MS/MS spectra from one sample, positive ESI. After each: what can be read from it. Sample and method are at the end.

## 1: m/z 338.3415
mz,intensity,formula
338.3419,999,precursor
321.3151,426,C22H41O+ loss of NH3
303.3048,254,C22H39+ loss of H2O + NH3
322.3163,123,
149.1340,110,
268.2652,106,C17H34NO+ loss of C5H10
156.1378,102,C9H18NO+
254.2531,101,
165.1671,95,
226.2128,93,
240.2372,93,
114.0931,91,
128.1078,87,C7H14NO+
135.1162,81,C10H15+
304.3094,77,
109.1057,75,
321.0887,75,
100.0749,74,C5H10NO+
107.0852,72,C8H11+
125.1314,72,C9H17+
137.1291,72,
191.1799,67,
Annotation: Likely the lipid FA 22:1 amide (C22H43NO, [M+H]+). Observed at 627 s.

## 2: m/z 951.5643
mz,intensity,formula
951.5642,999,precursor
653.3486,247,
467.2613,227,
507.2916,175,
693.3782,106,C35H58NaO12+
654.3501,93,
299.2196,73,
508.2922,69,
468.2636,60,
694.3846,57,C35H59NaO12+•
395.1691,51,
281.1712,41,C14H26NaO4+
469.2636,31,
947.6160,31,
103.0757,29,C5H11O2+
300.2272,29,
169.0881,25,
129.0574,24,
672.4101,24,
435.2178,23,
356.1348,21,
650.4167,20,
Annotation: Tentative composition C49H84NaO16+. Observed at 632 s.

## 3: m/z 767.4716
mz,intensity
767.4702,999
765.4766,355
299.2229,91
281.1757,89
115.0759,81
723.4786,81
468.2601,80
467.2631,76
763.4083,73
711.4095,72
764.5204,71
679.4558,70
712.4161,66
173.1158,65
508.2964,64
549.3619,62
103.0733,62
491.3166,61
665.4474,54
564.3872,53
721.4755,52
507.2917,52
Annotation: Mass differences fit CO2 to 723.4786, C4H8 to 711.4095. Low-mass fragments fit 115.0759 C6H11O2+. Formula: undetermined. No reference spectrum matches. Observed at 638 s.

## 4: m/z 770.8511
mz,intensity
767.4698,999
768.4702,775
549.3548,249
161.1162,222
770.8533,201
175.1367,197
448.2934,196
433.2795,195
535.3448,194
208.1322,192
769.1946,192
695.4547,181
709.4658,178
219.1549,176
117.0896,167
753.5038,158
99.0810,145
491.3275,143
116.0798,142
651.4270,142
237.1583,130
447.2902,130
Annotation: Low-mass fragments fit 99.0810 C6H11O+. Formula: undetermined. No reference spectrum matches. Observed at 642 s.

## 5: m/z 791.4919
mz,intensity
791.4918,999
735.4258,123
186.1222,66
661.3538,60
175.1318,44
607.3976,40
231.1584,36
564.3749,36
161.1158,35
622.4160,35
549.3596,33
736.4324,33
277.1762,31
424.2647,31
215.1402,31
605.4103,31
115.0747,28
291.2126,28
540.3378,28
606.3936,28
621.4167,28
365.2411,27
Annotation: Mass differences fit C4H8 to 735.4258. Formula: undetermined. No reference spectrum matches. Observed at 644 s.

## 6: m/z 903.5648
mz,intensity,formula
903.5649,999,precursor
520.2457,467,
460.2248,292,
606.2826,279,C38H40NO6+
519.2383,250,
492.2504,232,
521.2507,166,
607.2844,163,
461.2336,160,
886.5562,160,C55H74N4O6+•
621.4166,114,
117.0938,103,
548.2832,103,
885.5471,100,C55H73N4O6+ loss of H2O
594.2809,98,C37H40NO6+
515.2366,97,
233.1750,95,
592.2638,95,C35H36N4O5+•
459.2064,93,C31H27N2O2+
505.2240,92,
547.2626,89,C35H35N2O4+
522.2501,86,
Annotation: Tentative composition C55H75N4O7+. Likely class: Tetrapyrroles and derivatives. This scan alone may not settle the call. Observed at 647 s.

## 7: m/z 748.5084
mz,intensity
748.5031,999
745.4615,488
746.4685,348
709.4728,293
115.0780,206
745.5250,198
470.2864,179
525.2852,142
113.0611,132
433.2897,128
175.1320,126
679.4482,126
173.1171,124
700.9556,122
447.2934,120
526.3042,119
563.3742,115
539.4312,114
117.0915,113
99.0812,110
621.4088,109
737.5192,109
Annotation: Low-mass fragments fit 117.0915 C6H13O2+, 99.0812 C6H11O+. Formula: undetermined. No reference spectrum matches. Observed at 654 s.

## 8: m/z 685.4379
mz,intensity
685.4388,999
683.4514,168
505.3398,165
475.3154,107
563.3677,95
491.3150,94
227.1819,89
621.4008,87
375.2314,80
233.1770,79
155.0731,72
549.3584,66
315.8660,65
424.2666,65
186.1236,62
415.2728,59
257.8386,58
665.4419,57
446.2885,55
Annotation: Composition C42H63NaO4P+; not identified further. Another ion of the same compound would help confirm this. Observed at 672 s.

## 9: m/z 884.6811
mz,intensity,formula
309.2779,999,C20H37O2+
884.6829,660,precursor
310.2835,297,
751.5317,199,
117.0900,155,C6H13O2+
609.2722,128,
233.1931,116,
300.1894,114,
391.2392,108,C30H31+
839.5693,102,
607.4048,102,C31H59O11+
685.4619,86,
215.1433,84,C15H19O+
723.4766,84,
881.8575,84,
621.4211,83,C32H61O11+
277.2160,82,C18H29O2+
779.5387,82,
825.5637,80,
828.2289,78,
165.0950,75,
193.1425,75,C9H21O4+
Annotation: Tentative composition C50H94NO11+. Observed at 729 s.

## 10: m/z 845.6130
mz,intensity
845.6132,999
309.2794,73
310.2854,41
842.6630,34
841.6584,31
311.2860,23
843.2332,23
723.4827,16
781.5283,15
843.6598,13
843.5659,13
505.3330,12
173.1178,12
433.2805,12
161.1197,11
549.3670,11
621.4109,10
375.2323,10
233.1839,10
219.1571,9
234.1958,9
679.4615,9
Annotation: Tentative composition C48H86NaO10+. Another ion of the same compound would help confirm this. Observed at 732 s.

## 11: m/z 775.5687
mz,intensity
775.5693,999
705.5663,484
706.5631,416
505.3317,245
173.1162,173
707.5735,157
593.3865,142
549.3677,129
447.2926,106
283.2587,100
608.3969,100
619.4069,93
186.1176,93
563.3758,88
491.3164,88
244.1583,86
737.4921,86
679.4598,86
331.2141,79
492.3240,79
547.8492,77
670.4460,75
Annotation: Tentative composition C44H80NaO9+. Another ion of the same compound would help confirm this. Observed at 735 s.

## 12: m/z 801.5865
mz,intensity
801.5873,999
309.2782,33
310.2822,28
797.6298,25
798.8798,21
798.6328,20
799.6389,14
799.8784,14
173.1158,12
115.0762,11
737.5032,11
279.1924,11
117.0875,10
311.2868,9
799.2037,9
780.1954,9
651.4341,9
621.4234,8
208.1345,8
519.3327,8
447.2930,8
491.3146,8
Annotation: Tentative composition C46H82NaO9+. Another ion of the same compound would help confirm this. Observed at 737 s.

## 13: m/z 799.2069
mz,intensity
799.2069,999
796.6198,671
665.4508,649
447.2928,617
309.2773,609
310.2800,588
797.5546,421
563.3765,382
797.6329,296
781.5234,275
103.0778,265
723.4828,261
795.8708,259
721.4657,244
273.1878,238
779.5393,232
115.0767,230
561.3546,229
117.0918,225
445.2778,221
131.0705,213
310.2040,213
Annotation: Low-mass fragments fit 131.0705 C6H11O3+, 117.0918 C6H13O2+. Formula: undetermined. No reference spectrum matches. Observed at 742 s.

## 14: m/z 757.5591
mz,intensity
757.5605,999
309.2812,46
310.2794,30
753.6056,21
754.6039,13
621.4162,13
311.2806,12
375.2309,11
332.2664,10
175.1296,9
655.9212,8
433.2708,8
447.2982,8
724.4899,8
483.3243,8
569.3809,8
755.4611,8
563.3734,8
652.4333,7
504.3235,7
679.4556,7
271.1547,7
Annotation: Composition C44H78NaO8+; not identified further. Another ion of the same compound would help confirm this. Observed at 743 s.

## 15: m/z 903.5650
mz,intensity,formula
903.5623,999,precursor
538.2557,446,
626.2704,306,C35H38N4O7+•
565.2443,299,C33H33N4O5+
625.2635,289,C35H37N4O7+
537.2479,249,C32H33N4O4+
661.3028,215,C39H41N4O6+
566.2493,211,C33H34N4O5+•
503.2437,160,
575.2615,160,
607.2546,140,C35H35N4O6+
447.2874,130,
581.2723,121,C34H37N4O5+
651.4184,119,
621.4172,112,
192.1261,104,C11H16N2O+•
593.3815,103,
504.2476,102,C29H34N3O5+
608.2563,102,
539.2562,101,
877.5815,99,
173.1174,95,C9H17O3+
Annotation: Tentative composition C55H75N4O7+. This scan alone may not settle the call. Observed at 743 s.
Structure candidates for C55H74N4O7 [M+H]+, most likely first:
  C=Cc1c(C)c2cc3nc(c4c5nc(cc6[nH]c(cc1[nH]2)c(C)c6CC)C(C)=C5C(=O)OC4(O)C(=O)OC)C(CCC(=O)OCC=C(C)CCCC(C)CCCC(C)CCCC(C)C)C3C 0.14
  something else 0.86

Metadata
Organism: Cyanobacteria
Mass spectrometer: maXis
Study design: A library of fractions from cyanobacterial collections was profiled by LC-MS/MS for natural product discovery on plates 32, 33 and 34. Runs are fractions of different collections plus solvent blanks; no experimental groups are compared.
Title: Cyanobacteria Plate 32 33 34
